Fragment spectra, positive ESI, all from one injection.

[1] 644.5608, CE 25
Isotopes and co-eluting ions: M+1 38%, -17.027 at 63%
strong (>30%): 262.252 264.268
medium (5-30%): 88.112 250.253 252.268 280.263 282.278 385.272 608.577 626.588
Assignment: Tentative composition C41H74NO4+. Class: Glycerolipids. This scan alone may not settle the call. Elutes at 687 s.
Peaks: 280.263: C18H34NO+ | 264.268: C18H34N+ | 262.252: C18H32N+ | 252.268: C17H34N+ | 250.253: C17H32N+

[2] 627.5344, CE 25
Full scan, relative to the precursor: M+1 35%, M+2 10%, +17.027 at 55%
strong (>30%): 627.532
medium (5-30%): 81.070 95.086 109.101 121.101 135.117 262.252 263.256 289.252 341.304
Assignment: Tentative composition C41H71O4+. Class: Glycerolipids. This scan alone may not settle the call. Elutes at 685 s.
Peaks: 627.532: C41H71O4+ (precursor) | 135.117: C10H15+ | 121.101: C9H13+ | 109.101: C8H13+ | 95.086: C7H11+ | 81.070: C6H9+

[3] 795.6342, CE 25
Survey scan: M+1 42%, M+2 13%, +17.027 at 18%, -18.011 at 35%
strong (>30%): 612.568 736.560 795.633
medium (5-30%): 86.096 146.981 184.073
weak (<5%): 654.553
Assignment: Likely formula C44H89N2O6P ([M+Na]+, ion C44H89N2NaO6P+). Elutes at 683 s.
Peaks: 795.633: C44H89N2NaO6P+ (precursor) | 736.560: C41H80NNaO6P+ (loss of C3H9N) | 612.568: C39H75NNaO2+ (loss of C5H14NO4P) | 146.981: C2H5NaO4P+ | 86.096: C5H12N+

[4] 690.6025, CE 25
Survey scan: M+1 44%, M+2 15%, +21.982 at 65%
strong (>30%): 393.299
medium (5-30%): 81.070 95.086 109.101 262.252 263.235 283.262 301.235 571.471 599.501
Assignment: Tentative composition C43H80NO5+. Elutes at 683 s.
Peaks: 393.299: C24H41O4+ | 109.101: C8H13+ | 95.086: C7H11+ | 81.070: C6H9+

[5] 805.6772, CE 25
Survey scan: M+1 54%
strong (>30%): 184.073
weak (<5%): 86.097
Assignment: Likely formula C45H93N2O7P ([M+H]+, ion C45H94N2O7P+). Elutes at 682 s.
Peaks: 184.073: C5H15NO4P+

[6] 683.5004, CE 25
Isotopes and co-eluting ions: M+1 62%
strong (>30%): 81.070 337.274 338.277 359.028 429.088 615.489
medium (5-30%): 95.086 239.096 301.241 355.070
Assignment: Tentative composition C39H72O7P+. This scan alone may not settle the call. Elutes at 683 s.

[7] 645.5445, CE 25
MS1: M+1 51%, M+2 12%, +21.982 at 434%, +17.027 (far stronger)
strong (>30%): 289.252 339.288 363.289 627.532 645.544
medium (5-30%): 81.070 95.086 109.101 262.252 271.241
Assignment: Composition C41H73O5+; not identified further. Class: Glycerolipids. Elutes at 684 s.
Peaks: 645.544: C41H73O5+ (precursor) | 363.289: C23H39O3+ | 289.252: C20H33O+ | 109.101: C8H13+ | 95.086: C7H11+ | 81.070: C6H9+

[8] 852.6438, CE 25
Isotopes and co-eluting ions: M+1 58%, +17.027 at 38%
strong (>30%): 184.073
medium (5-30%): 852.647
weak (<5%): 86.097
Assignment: Tentative composition C49H91NO8P+. Elutes at 687 s.
Peaks: 852.647: C49H91NO8P+ (precursor) | 184.073: C5H15NO4P+ | 86.097: C5H12N+

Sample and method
Mass spectrometer: Thermo Q Exactive Plus Orbitrap
Run type: pooled QC
Method: positive mode, reversed phase C18
Sample: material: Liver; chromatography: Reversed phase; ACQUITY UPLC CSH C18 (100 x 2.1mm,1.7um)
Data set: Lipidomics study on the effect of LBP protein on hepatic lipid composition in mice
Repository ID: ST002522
